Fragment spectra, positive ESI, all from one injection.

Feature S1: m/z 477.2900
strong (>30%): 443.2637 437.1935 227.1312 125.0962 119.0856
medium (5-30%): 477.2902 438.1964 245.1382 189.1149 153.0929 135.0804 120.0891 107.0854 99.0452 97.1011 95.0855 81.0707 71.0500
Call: Low-mass fragments fit 119.0856 C9H11+, 107.0854 C8H11+, 99.0452 C5H7O2+, 97.1011 C7H13+, 95.0855 C7H11+, 81.0707 C6H9+, 71.0500 C4H7O+. No confident formula. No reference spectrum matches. Retention time: 287 s.

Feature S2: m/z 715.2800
strong (>30%): 177.0546 [C10H9O3+] 145.0284 [C9H5O2+]
medium (5-30%): 203.1066 [C13H15O2+] 189.0910 [C12H13O2+] 178.0579 137.0598 [C8H9O2+]
weak (<5%): 327.1579 247.0597 175.0754 163.0751 151.0752 [C9H11O2+] 146.0318 138.0630 133.0648 117.0333
Call: Best ion formula, uncertain: C40H43O12+. Retention time: 289 s.

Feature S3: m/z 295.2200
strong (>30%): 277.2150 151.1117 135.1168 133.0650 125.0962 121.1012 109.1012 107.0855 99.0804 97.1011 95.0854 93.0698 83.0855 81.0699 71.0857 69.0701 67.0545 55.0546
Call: Low-mass fragments fit 135.1168 C10H15+, 121.1012 C9H13+, 109.1012 C8H13+, 107.0855 C8H11+, 97.1011 C7H13+, 95.0854 C7H11+, 93.0698 C7H9+, 83.0855 C6H11+, 81.0699 C6H9+, 71.0857 C5H11+, 69.0701 C5H9+, 67.0545 C5H7+, 55.0546 C4H7+. No confident formula. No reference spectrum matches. Retention time: 289 s.

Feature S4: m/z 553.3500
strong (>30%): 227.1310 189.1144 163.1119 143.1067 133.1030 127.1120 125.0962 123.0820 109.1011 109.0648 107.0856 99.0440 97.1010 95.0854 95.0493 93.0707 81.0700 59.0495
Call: Low-mass fragments fit 109.1011 C8H13+, 107.0856 C8H11+, 97.1010 C7H13+, 95.0854 C7H11+, 93.0707 C7H9+, 81.0700 C6H9+, 59.0495 C3H7O+. No confident formula. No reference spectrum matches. Retention time: 291 s.

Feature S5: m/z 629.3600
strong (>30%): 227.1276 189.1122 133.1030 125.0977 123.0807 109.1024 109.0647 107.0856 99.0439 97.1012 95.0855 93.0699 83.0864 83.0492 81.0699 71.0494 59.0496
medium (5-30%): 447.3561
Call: Low-mass fragments fit 109.1024 C8H13+, 107.0856 C8H11+, 97.1012 C7H13+, 95.0855 C7H11+, 93.0699 C7H9+, 83.0864 C6H11+, 81.0699 C6H9+, 59.0496 C3H7O+. No confident formula. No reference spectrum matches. Retention time: 292 s.

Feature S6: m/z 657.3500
strong (>30%): 227.1276 [C12H19O4+] 189.1147 153.0911 [C9H13O2+] 133.1010 [C10H13+] 125.0962 123.0805 109.1013 [C8H13+] 107.0856 [C8H11+] 97.1012 [C7H13+] 95.0865 [C7H11+] 59.0496 [C3H7O+]
medium (5-30%): 151.1136 99.0449 [C5H7O2+] 97.0656 [C6H9O+] 93.0708 [C7H9+] 83.0856 [C6H11+] 81.0707 [C6H9+] 67.0550 [C5H7+]
Call: Ion C33H53O13+, likely [M+H]+ of C33H52O13; structure open. A better scan would help confirm this. Retention time: 294 s.

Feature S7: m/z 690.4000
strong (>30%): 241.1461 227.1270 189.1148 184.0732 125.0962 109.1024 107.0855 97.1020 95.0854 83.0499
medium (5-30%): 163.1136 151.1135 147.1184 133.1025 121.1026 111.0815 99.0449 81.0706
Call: Low-mass fragments fit 121.1026 C9H13+, 111.0815 C7H11O+, 109.1024 C8H13+, 107.0855 C8H11+, 99.0449 C5H7O2+, 97.1020 C7H13+, 95.0854 C7H11+, 81.0706 C6H9+. No confident formula. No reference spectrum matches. Retention time: 295 s.

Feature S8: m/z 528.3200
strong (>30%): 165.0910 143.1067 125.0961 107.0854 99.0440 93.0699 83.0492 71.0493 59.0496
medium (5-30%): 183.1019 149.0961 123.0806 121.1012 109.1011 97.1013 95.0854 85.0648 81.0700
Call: Low-mass fragments fit 121.1012 C9H13+, 109.1011 C8H13+, 107.0854 C8H11+, 97.1013 C7H13+, 95.0854 C7H11+, 93.0699 C7H9+, 81.0700 C6H9+, 59.0496 C3H7O+. No confident formula. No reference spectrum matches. Retention time: 296 s.

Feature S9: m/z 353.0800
strong (>30%): 261.2204 121.1010 [C9H13+] 109.1025 [C8H13+] 107.0867 [C8H11+] 103.0753 [C5H11O2+] 95.0854 [C7H11+] 93.0707 [C7H9+] 81.0699 [C6H9+] 67.0546 [C5H7+]
medium (5-30%): 308.9042 243.2140 230.1434 135.1183 123.0434 [C7H7O2+] 119.0870 111.0816 [C7H11O+] 79.0549 [C6H7+] 71.0863 [C5H11+]
Call: Best ion formula, uncertain: C15H17N2O6S+. The call may need more than this one scan. Retention time: 297 s.

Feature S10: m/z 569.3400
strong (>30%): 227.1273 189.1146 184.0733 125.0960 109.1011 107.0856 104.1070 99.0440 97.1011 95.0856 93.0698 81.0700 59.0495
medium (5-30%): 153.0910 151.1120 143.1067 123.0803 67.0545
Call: Low-mass fragments fit 109.1011 C8H13+, 107.0856 C8H11+, 104.1070 C5H14NO+, 97.1011 C7H13+, 95.0856 C7H11+, 93.0698 C7H9+, 81.0700 C6H9+, 67.0545 C5H7+, 59.0495 C3H7O+. Often a marker: 104.1070 (choline); isomers are possible. No confident formula. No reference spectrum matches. Retention time: 298 s.

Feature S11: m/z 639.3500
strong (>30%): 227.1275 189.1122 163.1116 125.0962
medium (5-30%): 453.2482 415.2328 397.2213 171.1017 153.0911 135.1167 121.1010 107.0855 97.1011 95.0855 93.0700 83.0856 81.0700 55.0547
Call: Low-mass fragments fit 135.1167 C10H15+, 121.1010 C9H13+, 107.0855 C8H11+, 97.1011 C7H13+, 95.0855 C7H11+, 93.0700 C7H9+, 83.0856 C6H11+, 81.0700 C6H9+, 55.0547 C4H7+. Ranked ion formulas (unconfirmed): C37H51O9+ 0.16. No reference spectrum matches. Retention time: 298 s.

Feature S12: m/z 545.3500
strong (>30%): 545.3518 [precursor] 149.0980 125.0962 123.0804 107.0855 [C8H11+] 99.0440 [C5H7O2+] 97.1012 [C7H13+] 95.0853 [C7H11+] 93.0697 [C7H9+] 89.0596 59.0495 [C3H7O+]
medium (5-30%): 227.1310 133.0860 121.1010 [C9H13+] 109.1013 [C8H13+] 83.0494 [C5H7O+] 81.0700 [C6H9+] 71.0493 [C4H7O+]
Call: Best ion formula, uncertain: C32H49O7+. Retention time: 298 s.

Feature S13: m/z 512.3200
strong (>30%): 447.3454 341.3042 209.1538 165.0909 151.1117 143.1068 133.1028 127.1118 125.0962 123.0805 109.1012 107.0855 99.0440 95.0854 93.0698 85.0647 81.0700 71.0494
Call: Low-mass fragments fit 109.1012 C8H13+, 107.0855 C8H11+, 95.0854 C7H11+, 93.0698 C7H9+, 81.0700 C6H9+. Ranked ion formulas (unconfirmed): C27H46NO8+ 0.35. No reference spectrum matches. Retention time: 299 s.

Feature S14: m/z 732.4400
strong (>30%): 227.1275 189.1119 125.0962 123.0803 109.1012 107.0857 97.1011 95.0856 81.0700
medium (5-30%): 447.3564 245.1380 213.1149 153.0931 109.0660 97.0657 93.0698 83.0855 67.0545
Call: Low-mass fragments fit 109.1012 C8H13+, 109.0660 C7H9O+, 107.0857 C8H11+, 97.1011 C7H13+, 97.0657 C6H9O+, 95.0856 C7H11+, 93.0698 C7H9+, 83.0855 C6H11+, 81.0700 C6H9+, 67.0545 C5H7+. No confident formula. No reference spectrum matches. Retention time: 299 s.

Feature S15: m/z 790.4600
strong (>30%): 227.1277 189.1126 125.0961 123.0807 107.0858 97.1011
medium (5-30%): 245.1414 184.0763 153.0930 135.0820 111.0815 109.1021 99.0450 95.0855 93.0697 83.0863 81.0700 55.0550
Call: Low-mass fragments fit 111.0815 C7H11O+, 109.1021 C8H13+, 107.0858 C8H11+, 99.0450 C5H7O2+, 97.1011 C7H13+, 95.0855 C7H11+, 93.0697 C7H9+, 83.0863 C6H11+, 81.0700 C6H9+, 55.0550 C4H7+. No confident formula. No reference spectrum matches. Retention time: 300 s.

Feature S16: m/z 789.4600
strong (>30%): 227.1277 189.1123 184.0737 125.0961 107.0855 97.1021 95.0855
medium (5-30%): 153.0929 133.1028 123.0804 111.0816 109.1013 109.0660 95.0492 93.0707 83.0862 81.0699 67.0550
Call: Low-mass fragments fit 111.0816 C7H11O+, 109.1013 C8H13+, 109.0660 C7H9O+, 107.0855 C8H11+, 97.1021 C7H13+, 95.0855 C7H11+, 93.0707 C7H9+, 83.0862 C6H11+, 81.0699 C6H9+, 67.0550 C5H7+. No confident formula. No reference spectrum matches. Retention time: 302 s.

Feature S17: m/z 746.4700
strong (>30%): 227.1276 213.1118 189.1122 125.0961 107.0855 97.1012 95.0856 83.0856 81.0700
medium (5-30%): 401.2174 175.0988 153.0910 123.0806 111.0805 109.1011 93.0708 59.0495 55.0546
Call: Low-mass fragments fit 109.1011 C8H13+, 107.0855 C8H11+, 97.1012 C7H13+, 95.0856 C7H11+, 93.0708 C7H9+, 83.0856 C6H11+, 81.0700 C6H9+, 59.0495 C3H7O+, 55.0546 C4H7+. Ranked ion formulas (unconfirmed): C38H68NO13+ 0.11. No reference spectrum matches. Retention time: 302 s.

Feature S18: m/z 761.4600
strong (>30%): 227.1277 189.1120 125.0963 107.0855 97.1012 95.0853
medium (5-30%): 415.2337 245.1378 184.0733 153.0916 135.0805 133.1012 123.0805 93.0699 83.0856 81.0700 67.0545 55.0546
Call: Low-mass fragments fit 133.1012 C10H13+, 107.0855 C8H11+, 97.1012 C7H13+, 95.0853 C7H11+, 93.0699 C7H9+, 83.0856 C6H11+, 81.0700 C6H9+, 67.0545 C5H7+, 55.0546 C4H7+. No confident formula. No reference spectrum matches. Retention time: 303 s.

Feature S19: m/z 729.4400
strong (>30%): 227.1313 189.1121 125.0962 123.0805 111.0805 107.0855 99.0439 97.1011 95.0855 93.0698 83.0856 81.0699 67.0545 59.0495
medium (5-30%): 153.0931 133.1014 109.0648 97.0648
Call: Low-mass fragments fit 133.1014 C10H13+, 107.0855 C8H11+, 97.1011 C7H13+, 95.0855 C7H11+, 93.0698 C7H9+, 83.0856 C6H11+, 81.0699 C6H9+, 67.0545 C5H7+, 59.0495 C3H7O+. No confident formula. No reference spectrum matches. Retention time: 304 s.

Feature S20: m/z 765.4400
strong (>30%): 765.4365 [precursor] 351.2196 [C20H31O5+] 227.1276 [C12H19O4+] 211.0974 [C11H15O4+] 189.1122 [C9H17O4+] 133.0862 [C6H13O3+] 125.0963 109.1012 [C8H13+] 107.0854 [C8H11+] 97.1011 [C7H13+] 95.0855 [C7H11+] 89.0596 [C4H9O2+] 83.0856 [C6H11+] 81.0699 [C6H9+]
medium (5-30%): 437.2222 123.0817 93.0706 [C7H9+] 55.0550 [C4H7+]
Call: Ion C39H66NaO13+, likely [M+Na]+ of C39H66O13; structure open. A better scan would help confirm this. Retention time: 305 s.

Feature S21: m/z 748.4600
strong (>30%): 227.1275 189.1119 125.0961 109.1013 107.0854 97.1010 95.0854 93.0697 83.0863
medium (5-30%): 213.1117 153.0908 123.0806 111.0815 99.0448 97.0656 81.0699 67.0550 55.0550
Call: Low-mass fragments fit 111.0815 C7H11O+, 109.1013 C8H13+, 107.0854 C8H11+, 97.1010 C7H13+, 95.0854 C7H11+, 93.0697 C7H9+, 83.0863 C6H11+, 81.0699 C6H9+, 67.0550 C5H7+, 55.0550 C4H7+. Ranked ion formulas (unconfirmed): C41H66NO11+ 0.12. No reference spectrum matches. Retention time: 307 s.

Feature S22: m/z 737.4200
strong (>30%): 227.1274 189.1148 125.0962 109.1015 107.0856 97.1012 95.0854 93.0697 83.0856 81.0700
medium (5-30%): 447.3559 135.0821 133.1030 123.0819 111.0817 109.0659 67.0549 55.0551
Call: Low-mass fragments fit 111.0817 C7H11O+, 109.1015 C8H13+, 109.0659 C7H9O+, 107.0856 C8H11+, 97.1012 C7H13+, 95.0854 C7H11+, 93.0697 C7H9+, 83.0856 C6H11+, 81.0700 C6H9+, 67.0549 C5H7+, 55.0551 C4H7+. No confident formula. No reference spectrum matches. Retention time: 307 s.

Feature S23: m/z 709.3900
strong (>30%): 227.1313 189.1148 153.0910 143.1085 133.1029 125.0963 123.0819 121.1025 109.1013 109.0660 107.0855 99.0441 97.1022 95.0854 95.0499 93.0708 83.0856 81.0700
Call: Low-mass fragments fit 121.1025 C9H13+, 109.1013 C8H13+, 109.0660 C7H9O+, 107.0855 C8H11+, 97.1022 C7H13+, 95.0854 C7H11+, 93.0708 C7H9+, 83.0856 C6H11+, 81.0700 C6H9+. No confident formula. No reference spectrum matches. Retention time: 308 s.

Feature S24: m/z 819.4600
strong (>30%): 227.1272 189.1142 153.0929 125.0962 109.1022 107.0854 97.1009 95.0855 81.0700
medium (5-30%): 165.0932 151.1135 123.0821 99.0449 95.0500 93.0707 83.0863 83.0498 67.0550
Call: Low-mass fragments fit 109.1022 C8H13+, 107.0854 C8H11+, 99.0449 C5H7O2+, 97.1009 C7H13+, 95.0855 C7H11+, 95.0500 C6H7O+, 93.0707 C7H9+, 83.0863 C6H11+, 81.0700 C6H9+, 67.0550 C5H7+. No confident formula. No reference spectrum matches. Retention time: 308 s.

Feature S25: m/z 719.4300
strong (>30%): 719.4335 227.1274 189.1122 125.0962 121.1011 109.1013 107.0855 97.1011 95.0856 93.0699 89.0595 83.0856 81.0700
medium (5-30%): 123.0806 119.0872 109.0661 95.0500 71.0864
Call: Low-mass fragments fit 121.1011 C9H13+, 109.1013 C8H13+, 109.0661 C7H9O+, 107.0855 C8H11+, 97.1011 C7H13+, 95.0856 C7H11+, 95.0500 C6H7O+, 93.0699 C7H9+, 89.0595 C4H9O2+, 83.0856 C6H11+, 81.0700 C6H9+, 71.0864 C5H11+. Often a marker: 89.0595 (polyethylene glycol unit); isomers are possible. No confident formula. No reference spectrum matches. Retention time: 309 s.

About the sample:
Organism or sample type: Homo sapiens
Acquired on: Q Exactive
Preparation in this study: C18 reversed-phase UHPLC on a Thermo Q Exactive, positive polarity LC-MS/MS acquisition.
Method: C18 RP-UHPLC, positive mode, Q Exactive
Material: feces
Study: ONR HumanStudy
Accession: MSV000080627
